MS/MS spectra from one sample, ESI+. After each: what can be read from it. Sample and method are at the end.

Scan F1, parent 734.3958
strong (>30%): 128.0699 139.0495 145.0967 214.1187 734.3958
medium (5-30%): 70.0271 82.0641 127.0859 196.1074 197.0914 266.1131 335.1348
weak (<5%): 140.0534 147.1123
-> By mass alone: 147.1123 C6H15N2O2+, 145.0967 C6H13N2O2+, 139.0495 C6H7N2O2+, 128.0699 C6H10NO2+, 127.0859 C6H11N2O+, 82.0641 C5H8N+. Eluted at 9.9 min.

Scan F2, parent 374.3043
strong (>30%): 356.2941 374.3048 [C24H40NO2+ precursor]
medium (5-30%): 81.0686 [C6H9+] 100.0746 [C5H10NO+] 107.0846 [C8H11+] 121.1004 [C9H13+] 133.1004 [C10H13+] 135.1162 [C10H15+] 147.1161 [C11H15+] 159.1163 [C12H15+] 161.1317 [C12H17+] 177.1270 [C12H17O+ (C12H23NO lost)] 339.2677 357.2974
-> C24H40NO2+; most likely C24H39NO2 as [M+H]+. No structure assigned. Estimated probability 0.72. Eluted at 8.4 min.
Ranked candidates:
  CC(CCC(N)=O)C1CCC2C3CC=C4CC(O)CCC4(C)C3CCC12C as [M+H]+: 0.37
  CC(CCC(N)=O)C1CCC2C3CC(O)C4CC(O)CCC4(C)C3CCC12C as [M+H-H2O]+ (in silico): 0.05
  not listed: 0.58

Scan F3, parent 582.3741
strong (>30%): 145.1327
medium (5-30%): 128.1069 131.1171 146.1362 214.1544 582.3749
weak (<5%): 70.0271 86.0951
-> By mass alone: 145.1327 C7H17N2O+, 131.1171 C6H15N2O+. Eluted at 10.1 min.

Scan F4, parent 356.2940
strong (>30%): 356.2941 [C24H38NO+ precursor]
medium (5-30%): 81.0685 [C6H9+] 93.0692 [C7H9+] 100.0747 [C5H10NO+] 105.0687 [C8H9+] 107.0846 [C8H11+] 119.0843 [C9H11+] 133.1002 [C10H13+] 135.1168 [C10H15+] 147.1159 [C11H15+] 161.1320 [C12H17+ (C12H21NO lost)] 175.1478 [C13H19+ (C11H19NO lost)] 201.1639 339.2689
-> C24H38NO+; most likely C24H41NO3 as [M+H-2H2O]+. No structure assigned. Estimated probability 0.81. Eluted at 8.3 min.
Ranked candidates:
  CC(CCC(N)=O)C1CCC2C3CC(O)C4CC(O)CCC4(C)C3CCC12C as [M+H-2H2O]+ (in silico): 0.08
  CC(CCC(N)=O)C1CCC2C3C(O)CC4CC(O)CCC4(C)C3CCC12C as [M+H-2H2O]+: 0.04
  CC(CCC(N)=O)C1CCC2C3CC=C4CC(O)CCC4(C)C3CCC12C as [M+H-H2O]+: 0.03
  not listed: 0.85

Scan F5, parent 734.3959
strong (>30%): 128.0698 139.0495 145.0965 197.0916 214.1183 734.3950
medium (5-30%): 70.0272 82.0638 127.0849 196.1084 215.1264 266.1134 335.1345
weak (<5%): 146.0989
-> By mass alone: 145.0965 C6H13N2O2+, 139.0495 C6H7N2O2+, 128.0698 C6H10NO2+. Eluted at 9.9 min.

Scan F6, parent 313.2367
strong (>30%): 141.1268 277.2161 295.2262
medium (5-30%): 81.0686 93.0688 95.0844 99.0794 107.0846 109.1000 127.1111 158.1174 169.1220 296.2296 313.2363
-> Composition C18H33O4+; not identified further. Eluted at 8.7 min.

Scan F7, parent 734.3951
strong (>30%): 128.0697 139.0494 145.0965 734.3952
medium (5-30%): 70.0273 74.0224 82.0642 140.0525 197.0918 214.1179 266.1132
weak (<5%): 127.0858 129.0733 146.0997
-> By mass alone: 145.0965 C6H13N2O2+, 139.0494 C6H7N2O2+, 128.0697 C6H10NO2+, 127.0858 C6H11N2O+, 82.0642 C5H8N+. Eluted at 9.6 min.

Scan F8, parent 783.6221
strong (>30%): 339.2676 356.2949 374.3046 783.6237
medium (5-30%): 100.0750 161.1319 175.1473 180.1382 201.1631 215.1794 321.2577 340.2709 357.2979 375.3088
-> By mass alone: 161.1319 C12H17+, 100.0750 C5H10NO+. Eluted at 8.4 min.

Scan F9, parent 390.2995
strong (>30%): 390.2990 [C24H40NO3+ precursor]
medium (5-30%): 93.0688 [C7H9+] 95.0836 107.0846 [C8H11+] 109.1010 [C8H13+] 121.0638 [C8H9O+] 121.1005 [C9H13+] 133.0991 135.1167 [C10H15+] 137.0961 145.1006 [C11H13+] 159.1160 [C12H15+] 175.1114 [C12H15O+] 372.2888
-> Composition C24H40NO3+; not identified further. Estimated probability 0.98. Eluted at 8.8 min.
Ranked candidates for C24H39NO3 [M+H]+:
  CC(CCC(=O)O)C1CCC2C3CCC4CC(=NO)CCC4(C)C3CCC12C: 0.12
  CC(CCC(=O)O)C1CCC2C3CCC4N(C)C(=O)CCC4(C)C3CCC12C: 0.09
  CC1CC2NC(=O)CCC2(C)C2CCC3(C)C(C(C)CCC(=O)O)CCC3C12: 0.07
  CC(CCC(N)=O)C1CCC2C3CC(=O)C4CC(O)CCC4(C)C3CCC12C (in silico): 0.07
  CC(CCC(N)=O)C1CCC2C3C(=O)CC4CC(O)CCC4(C)C3CCC12C: 0.03
  not listed: 0.62

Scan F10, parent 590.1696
strong (>30%): 153.9950 [C6H4NO2S+] 273.0686
medium (5-30%): 172.0055 [C6H6NO3S+] 244.1069 [C13H14N3O2+] 255.0591 [C10H11N2O6+] 274.0717 290.1131 301.0634 590.1703 [C29H28N5O7S+ precursor]
weak (<5%): 154.9984 173.0086 275.0658 302.0664 544.1625
-> Tentative composition C29H28N5O7S+. Estimated probability 0.61. Eluted at 8.8 min.

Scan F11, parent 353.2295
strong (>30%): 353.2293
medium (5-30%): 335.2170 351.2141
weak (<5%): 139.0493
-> Composition C18H34NaO5+; not identified further. A better scan would help confirm this. Eluted at 8.8 min.

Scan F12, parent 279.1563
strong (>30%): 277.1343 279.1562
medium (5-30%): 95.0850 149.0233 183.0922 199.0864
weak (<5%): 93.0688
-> Composition C14H24NaO4+; not identified further. A better scan would help confirm this. Eluted at 8.3 min.

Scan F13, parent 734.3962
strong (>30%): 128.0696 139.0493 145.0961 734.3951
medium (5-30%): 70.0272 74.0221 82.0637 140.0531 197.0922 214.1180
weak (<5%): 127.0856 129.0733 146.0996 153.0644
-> By mass alone: 145.0961 C6H13N2O2+, 139.0493 C6H7N2O2+, 128.0696 C6H10NO2+. Eluted at 9.2 min.

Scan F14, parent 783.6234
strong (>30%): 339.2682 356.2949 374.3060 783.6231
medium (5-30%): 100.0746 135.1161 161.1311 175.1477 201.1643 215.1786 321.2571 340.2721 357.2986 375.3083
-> Tentative composition C48H83N2O6+. This ion alone may not settle the call. Eluted at 8.4 min.

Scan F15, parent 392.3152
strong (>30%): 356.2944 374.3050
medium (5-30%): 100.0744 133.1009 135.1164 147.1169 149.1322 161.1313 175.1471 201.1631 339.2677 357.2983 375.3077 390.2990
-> C24H42NO3+; most likely C24H41NO3 as [M+H]+. No structure assigned. Eluted at 8.4 min.

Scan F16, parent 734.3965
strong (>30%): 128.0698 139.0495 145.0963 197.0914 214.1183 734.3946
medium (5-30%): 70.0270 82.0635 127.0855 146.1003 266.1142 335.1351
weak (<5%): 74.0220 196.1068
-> By mass alone: 145.0963 C6H13N2O2+, 139.0495 C6H7N2O2+, 128.0698 C6H10NO2+, 127.0855 C6H11N2O+. Eluted at 9.9 min.

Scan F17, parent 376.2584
strong (>30%): 376.2589 [C21H34N3O3+ precursor]
medium (5-30%): 209.1283 218.1289 [C14H18O2+•] 275.1755 292.2021 [C18H28O3+•] 293.1845 [C16H25N2O3+ (C5H9N lost)] 302.1860 [C19H26O3+•]
weak (<5%): 126.0537 [C6H8NO2+] 208.1433 [C11H18N3O+ (C10H16O2 lost)]
-> Tentatively CC(C)(C)C(=O)Nc1cc(NC(=O)C(C)(C)C)cc(NC(=O)C(C)(C)C)c1 (C21H33N3O3, [M+H]+). Class: Benzene and substituted derivatives. Estimated probability 0.70. Eluted at 9.5 min.
Ranked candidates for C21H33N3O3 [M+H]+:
  CC(C)(C)C(=O)Nc1cc(NC(=O)C(C)(C)C)cc(NC(=O)C(C)(C)C)c1: 0.70
  not listed: 0.30

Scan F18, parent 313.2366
strong (>30%): 141.1269 [C9H17O+ (C9H16O3 lost)] 277.2154 295.2264
medium (5-30%): 79.0527 [C6H7+] 81.0685 [C6H9+] 93.0686 [C7H9+] 95.0844 [C7H11+] 99.0794 [C6H11O+] 107.0844 [C8H11+] 109.1004 [C8H13+] 135.1160 [C10H15+ (C8H18O4 lost)] 169.1212 [C10H17O2+ (C8H16O2 lost)] 296.2292 313.2369 [C18H33O4+ precursor]
-> Composition C18H33O4+; not identified further. Estimated probability 1.00. Eluted at 8.7 min.

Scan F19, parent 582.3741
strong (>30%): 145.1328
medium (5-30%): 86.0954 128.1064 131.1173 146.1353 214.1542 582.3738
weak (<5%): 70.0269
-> By mass alone: 145.1328 C7H17N2O+, 131.1173 C6H15N2O+, 128.1064 C7H14NO+, 86.0954 C5H12N+. Eluted at 10.1 min.

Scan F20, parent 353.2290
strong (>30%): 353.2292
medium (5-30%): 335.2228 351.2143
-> Composition C18H34NaO5+; not identified further. A better scan would help confirm this. Eluted at 8.6 min.

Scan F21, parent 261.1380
strong (>30%): 156.0798 [C11H10N+ (C7H7N lost)] 183.0908 [C12H11N2+ (C6H6 lost)] 261.1377 [C18H17N2+ precursor]
medium (5-30%): 128.0604 129.0690 [C10H9+ (C8H8N2 lost)] 130.0667 184.0945
weak (<5%): 117.0562 154.0637 [C11H8N+ (C7H9N lost)] 155.0717 157.0830 168.0670 181.0744 182.0834
-> Tentatively 2,5-dibenzylpyrazine, c1ccc(Cc2cnc(Cc3ccccc3)cn2)cc1 or a related isomer (C18H16N2, [M+H]+). Estimated probability 0.58. Eluted at 10.3 min.
Ranked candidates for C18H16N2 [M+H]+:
  2,5-dibenzylpyrazine, c1ccc(Cc2cnc(Cc3ccccc3)cn2)cc1: 0.37
  4,6-dibenzylpyrimidine, c1ccc(Cc2cc(Cc3ccccc3)ncn2)cc1: 0.04
  not listed: 0.59

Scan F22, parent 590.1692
strong (>30%): 153.9945 [C6H4NO2S+] 273.0687
medium (5-30%): 172.0053 [C6H6NO3S+] 244.1081 [C15H16O3+•] 255.0581 [C8H9N5O5+•] 274.0712 290.1130 301.0636 590.1693 [C29H28N5O7S+ precursor]
weak (<5%): 227.0811 275.0652 [C13H11N2O5+] 302.0654
-> Tentative composition C29H28N5O7S+. Estimated probability 0.61. Eluted at 8.8 min.

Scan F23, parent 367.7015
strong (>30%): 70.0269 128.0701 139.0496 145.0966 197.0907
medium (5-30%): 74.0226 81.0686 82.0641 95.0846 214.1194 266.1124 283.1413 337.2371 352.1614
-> By mass alone: 145.0966 C6H13N2O2+, 139.0496 C6H7N2O2+, 128.0701 C6H10NO2+, 95.0846 C7H11+, 82.0641 C5H8N+, 74.0226 C2H4NO2+. Eluted at 9.6 min.

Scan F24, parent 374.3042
strong (>30%): 339.2684 356.2947 374.3049 [C24H40NO2+ precursor]
medium (5-30%): 95.0843 [C7H11+] 100.0745 [C5H10NO+] 107.0846 [C8H11+] 121.1003 [C9H13+] 133.1004 [C10H13+] 135.1160 [C10H15+] 147.1157 [C11H15+] 149.1315 [C11H17+] 159.1164 [C12H15+] 161.1318 [C12H17+] 357.2981
-> Tentative composition C24H40NO2+. Estimated probability 0.70. Eluted at 8.3 min.
Ranked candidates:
  CC(CCC(N)=O)C1CCC2C3CC=C4CC(O)CCC4(C)C3CCC12C as [M+H]+: 0.18
  CC(CCC(N)=O)C1CCC2C3C(O)CC4CC(O)CCC4(C)C3CCC12C as [M+H-H2O]+: 0.05
  CC(CCC(N)=O)C1CCC2C3CC(O)C4CC(O)CCC4(C)C3CCC12C as [M+H-H2O]+ (in silico): 0.04
  not listed: 0.73

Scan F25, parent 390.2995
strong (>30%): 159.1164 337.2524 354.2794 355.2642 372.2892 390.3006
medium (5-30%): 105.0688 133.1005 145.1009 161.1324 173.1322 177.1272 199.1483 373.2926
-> Composition C24H40NO3+; not identified further. This ion alone may not settle the call. Eluted at 8.5 min.

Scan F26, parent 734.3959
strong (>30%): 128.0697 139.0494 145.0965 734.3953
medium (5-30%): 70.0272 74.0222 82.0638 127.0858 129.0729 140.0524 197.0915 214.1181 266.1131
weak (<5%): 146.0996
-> By mass alone: 145.0965 C6H13N2O2+, 139.0494 C6H7N2O2+, 128.0697 C6H10NO2+, 127.0858 C6H11N2O+. Eluted at 9.6 min.

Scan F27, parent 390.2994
strong (>30%): 159.1165 [C12H15+] 337.2525 354.2790 355.2637 372.2895 390.3003 [C24H40NO3+ precursor]
medium (5-30%): 105.0690 [C8H9+] 133.1006 [C10H13+] 145.1006 [C11H13+] 161.1323 [C12H17+] 173.1326 177.1269 [C12H17O+] 199.1479 373.2927
-> Composition C24H40NO3+; not identified further. This ion alone may not settle the call. Estimated probability 0.97. Eluted at 8.5 min.

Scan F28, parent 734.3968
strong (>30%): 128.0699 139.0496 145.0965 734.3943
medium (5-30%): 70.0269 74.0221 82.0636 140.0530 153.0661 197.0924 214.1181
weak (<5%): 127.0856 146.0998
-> By mass alone: 145.0965 C6H13N2O2+, 139.0496 C6H7N2O2+, 128.0699 C6H10NO2+. Eluted at 9.2 min.

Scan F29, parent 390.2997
strong (>30%): 390.2994 [C24H40NO3+ precursor]
medium (5-30%): 95.0841 [C7H11+] 100.0746 [C5H10NO+] 105.0686 [C8H9+] 107.0852 [C8H11+] 133.1003 [C10H13+] 145.0996 [C11H13+] 159.1161 [C12H15+] 175.1108 [C12H15O+] 337.2509 [C24H33O+ (2 H2O + NH3 lost)] 355.2629 372.2902 373.2910
weak (<5%): 149.1318 [C11H17+]
-> C24H40NO3+; most likely C24H39NO3 as [M+H]+. No structure assigned. Estimated probability 0.93. Eluted at 8.8 min.
Ranked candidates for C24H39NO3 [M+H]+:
  CC(CCC(N)=O)C1CCC2C3C(=O)CC4CC(O)CCC4(C)C3CCC12C: 0.15
  CC(CCC(N)=O)C1CCC2C3CC(=O)C4CC(O)CCC4(C)C3CCC12C (in silico): 0.11
  CC(CCC(=O)O)C1(C)CCC2C3CCC4NC(=O)CCC4(C)C3CCC21C: 0.07
  not listed: 0.67

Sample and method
Species: Burkholderia cenocepacia
Acquired on: impact II
Run details: method: positive mode, impact II; medium: synthetic CF sputum medium (SCFM2); strain: J2315
Title: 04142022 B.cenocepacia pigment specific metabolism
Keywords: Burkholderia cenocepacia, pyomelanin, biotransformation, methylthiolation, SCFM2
